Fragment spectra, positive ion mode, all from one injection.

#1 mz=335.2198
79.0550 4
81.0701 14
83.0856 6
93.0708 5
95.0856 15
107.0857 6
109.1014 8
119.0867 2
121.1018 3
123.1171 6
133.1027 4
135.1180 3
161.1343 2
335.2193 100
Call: Likely formula C18H32O4 ([M+Na]+, ion C18H32NaO4+). Estimated probability 0.89. It comes off at 5.0 min.
Peak formulas, by exact mass: 335.2193 C18H32NaO4+ precursor; 123.1171 C9H15+; 121.1018 C9H13+; 109.1014 C8H13+; 107.0857 C8H11+; 95.0856 C7H11+; 93.0708 C7H9+; 83.0856 C6H11+; 81.0701 C6H9+; 79.0550 C6H7+

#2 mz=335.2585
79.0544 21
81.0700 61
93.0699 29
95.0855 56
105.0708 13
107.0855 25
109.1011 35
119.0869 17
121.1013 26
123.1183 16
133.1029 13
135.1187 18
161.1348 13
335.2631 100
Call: Tentative formulas, best first: C21H35O3+ 0.65. Assuming C21H35O3+: fragment formulas: 121.1013 C9H13+, 109.1011 C8H13+, 107.0855 C8H11+, 105.0708 C8H9+, 95.0855 C7H11+, 93.0699 C7H9+, 81.0700 C6H9+, 79.0544 C6H7+. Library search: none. It comes off at 5.1 min.

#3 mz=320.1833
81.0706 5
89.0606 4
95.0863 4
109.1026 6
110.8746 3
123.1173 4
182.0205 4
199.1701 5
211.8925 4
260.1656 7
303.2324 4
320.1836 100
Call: [M+Na]+ of C16H27NO4; best candidate, uncertain: 3-oxo-C12 homoserine lactone, CCCCCCCCCC(=O)CC(=O)NC1CCOC1=O. Estimated probability 0.53. It comes off at 5.0 min.
Peak formulas, by exact mass: 320.1836 C16H27NNaO4+ precursor; 260.1656 C16H22NO2+; 199.1701 C12H23O2+; 123.1173 C9H15+; 95.0863 C7H11+; 81.0706 C6H9+
Structure candidates for C16H27NO4 [M+Na]+, most likely first: 3-oxo-C12 homoserine lactone, CCCCCCCCCC(=O)CC(=O)NC1CCOC1=O (0.53); penicillenol A2, CCCCCCC(C)C(O)=C1C(=O)C(C(C)O)N(C)C1=O (0.04); none of these (0.43)

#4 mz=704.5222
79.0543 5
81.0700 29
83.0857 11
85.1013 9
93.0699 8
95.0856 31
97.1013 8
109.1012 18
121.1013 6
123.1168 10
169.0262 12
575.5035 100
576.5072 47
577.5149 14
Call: Likely formula C38H71O8P ([M+NH4]+, ion C38H75NO8P+). Class: Glycerophospholipids. Estimated probability 0.97. It comes off at 5.2 min.
Peak formulas, by exact mass: 575.5035 C37H67O4+; 169.0262 C4H10O5P+; 123.1168 C9H15+; 121.1013 C9H13+; 109.1012 C8H13+; 97.1013 C7H13+; 95.0856 C7H11+; 93.0699 C7H9+; 85.1013 C6H13+; 83.0857 C6H11+; 81.0700 C6H9+; 79.0543 C6H7+
Structure candidates for C38H71O8P [M+NH4]+, most likely first: CCCCCC=CCC=CCCCCCCCC(=O)OC(COC(=O)CCCCCCCCCCCCCCC)COP(=O)(O)OC (0.30); CCCCCC=CCC=CCCCCCCCC(=O)OCC(COP(=O)(O)OC)OC(=O)CCCCCCCCCCCCCCC (in silico) (0.04); none of these (0.66)

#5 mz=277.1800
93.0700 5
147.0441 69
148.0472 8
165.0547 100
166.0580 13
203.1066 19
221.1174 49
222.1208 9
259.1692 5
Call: [M+H]+ of C17H24O3; best candidate, uncertain: 3,5-Di-tert-butyl-4-hydroxycinnamic acid, (E)-, CC(C)(C)c1cc(C=CC(=O)O)cc(C(C)(C)C)c1O. Estimated probability 0.69. It comes off at 5.1 min.
Peak formulas, by exact mass: 259.1692 C17H23O2+; 221.1174 C13H17O3+; 203.1066 C13H15O2+; 165.0547 C9H9O3+; 147.0441 C9H7O2+; 93.0700 C7H9+
Structure candidates for C17H24O3 [M+H]+, most likely first: 3,5-Di-tert-butyl-4-hydroxycinnamic acid, (E)-, CC(C)(C)c1cc(C=CC(=O)O)cc(C(C)(C)C)c1O (0.69); 6,8-ditert-butyl-2-hydroxy-2,3-dihydrochromen-4-one, CC(C)(C)c1cc2c(c(C(C)(C)C)c1)OC(O)CC2=O (0.04); none of these (0.27)

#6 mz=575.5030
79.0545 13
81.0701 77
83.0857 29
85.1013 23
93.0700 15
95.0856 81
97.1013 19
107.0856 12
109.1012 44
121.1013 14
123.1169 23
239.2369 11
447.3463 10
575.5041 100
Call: Ion formula probably C37H67O4+. A better scan would help confirm this. Estimated probability 0.79. It comes off at 5.1 min.
Peak formulas, by exact mass: 575.5041 C37H67O4+ precursor; 447.3463 C28H47O4+; 239.2369 C16H31O+; 123.1169 C9H15+; 121.1013 C9H13+; 109.1012 C8H13+; 107.0856 C8H11+; 97.1013 C7H13+; 95.0856 C7H11+; 93.0700 C7H9+; 85.1013 C6H13+; 83.0857 C6H11+; 81.0701 C6H9+; 79.0545 C6H7+

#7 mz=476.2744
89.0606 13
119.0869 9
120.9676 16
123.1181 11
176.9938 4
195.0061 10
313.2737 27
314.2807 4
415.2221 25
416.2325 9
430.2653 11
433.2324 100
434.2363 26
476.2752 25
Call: Likely the lipid LPE 16:0 (C21H44NO7P, [M+Na]+). A better scan would help confirm this. Estimated probability 0.85. It comes off at 5.1 min.
Peak formulas, by exact mass: 476.2752 C21H44NNaO7P+ precursor; 433.2324 C19H39NaO7P+; 415.2221 C19H37NaO6P+; 313.2737 C19H37O3+; 120.9676 C2H2O4P+; 89.0606 C4H9O2+

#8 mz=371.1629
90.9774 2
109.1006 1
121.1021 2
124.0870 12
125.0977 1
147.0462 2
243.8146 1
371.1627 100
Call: Fragments with one fitting formula: 124.0870 C6H10N3+, 109.1006 C8H13+. Formula: undetermined. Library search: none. It comes off at 5.1 min.

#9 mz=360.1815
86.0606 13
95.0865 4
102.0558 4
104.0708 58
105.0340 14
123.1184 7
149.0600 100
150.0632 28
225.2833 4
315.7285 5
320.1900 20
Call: Ion formula probably C20H26NO5+. A better scan would help confirm this. Estimated probability 0.79. It comes off at 5.0 min.
Peak formulas, by exact mass: 149.0600 C9H9O2+; 105.0340 C7H5O+; 104.0708 C4H10NO2+; 102.0558 C4H8NO2+; 95.0865 C7H11+; 86.0606 C4H8NO+

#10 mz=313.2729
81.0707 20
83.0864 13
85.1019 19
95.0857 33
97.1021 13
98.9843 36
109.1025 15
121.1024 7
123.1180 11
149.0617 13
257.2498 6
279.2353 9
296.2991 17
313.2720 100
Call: Fragments with one fitting formula: 95.0857 C7H11+, 85.1019 C6H13+. Formula: undetermined. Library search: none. It comes off at 5.1 min.

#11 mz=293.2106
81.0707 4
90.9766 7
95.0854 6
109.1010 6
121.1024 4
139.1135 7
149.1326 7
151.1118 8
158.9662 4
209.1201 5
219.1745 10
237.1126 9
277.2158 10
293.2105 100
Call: Composition C18H29O3+; not identified further. It comes off at 5.1 min.

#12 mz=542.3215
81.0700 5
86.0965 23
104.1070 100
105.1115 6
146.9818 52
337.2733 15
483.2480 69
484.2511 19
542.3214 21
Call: Likely formula C26H50NO7P ([M+Na]+, ion C26H50NNaO7P+). Class: Glycerophospholipids. Estimated probability 0.97. It comes off at 5.0 min.
Peak formulas, by exact mass: 542.3214 C26H50NNaO7P+ precursor; 483.2480 C23H41NaO7P+; 337.2733 C21H37O3+; 146.9818 C2H5NaO4P+; 104.1070 C5H14NO+; 86.0965 C5H12N+; 81.0700 C6H9+

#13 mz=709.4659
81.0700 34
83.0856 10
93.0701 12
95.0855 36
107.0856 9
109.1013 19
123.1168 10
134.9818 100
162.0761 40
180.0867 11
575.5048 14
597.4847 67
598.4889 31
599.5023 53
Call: Fragments with one fitting formula: 123.1168 C9H15+, 109.1013 C8H13+, 107.0856 C8H11+, 95.0855 C7H11+, 93.0701 C7H9+, 83.0856 C6H11+, 81.0700 C6H9+. Formula: undetermined. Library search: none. It comes off at 5.2 min.

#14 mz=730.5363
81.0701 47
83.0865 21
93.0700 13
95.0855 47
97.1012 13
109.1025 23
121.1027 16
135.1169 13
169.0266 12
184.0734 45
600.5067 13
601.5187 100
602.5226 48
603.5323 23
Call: [M+H]+ of C40H76NO8P; a weak lead is PE-NMe(16:1(9Z)/18:1(11Z)), CCCCCCC=CCCCCCCCCCC(=O)OC(COC(=O)CCCCCCCC=CCCCCCC)COP(=O)(O)OCCNC or something close to it. Class: Glycerophospholipids. Estimated probability 0.52. It comes off at 5.1 min.
Peak formulas, by exact mass: 603.5323 C39H71O4+; 601.5187 C39H69O4+; 184.0734 C5H15NO4P+; 169.0266 C4H10O5P+; 135.1169 C10H15+; 97.1012 C7H13+; 95.0855 C7H11+; 93.0700 C7H9+; 83.0865 C6H11+; 81.0701 C6H9+

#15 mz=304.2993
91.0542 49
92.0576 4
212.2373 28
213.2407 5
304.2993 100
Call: [M]+ of C21H38N; a weak lead is Benzododecinium, CCCCCCCCCCCC[N+](C)(C)Cc1ccccc1 or something close to it. Class: Benzene and substituted derivatives. Estimated probability 0.67. It comes off at 5.2 min.
Peak formulas, by exact mass: 304.2993 C21H38N+ precursor; 212.2373 C14H30N+; 91.0542 C7H7+
Structure candidates for C21H38N [M]+, most likely first: Benzododecinium, CCCCCCCCCCCC[N+](C)(C)Cc1ccccc1 (0.67); none of these (0.33)

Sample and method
Source: Zea mays
Instrument: Q-Exactive
Preparation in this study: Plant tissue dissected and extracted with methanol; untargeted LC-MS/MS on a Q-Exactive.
Material: corn plant tissue
Extract: methanol
Treatment: untreated control
Project: Corn-Bacillus Interaction V
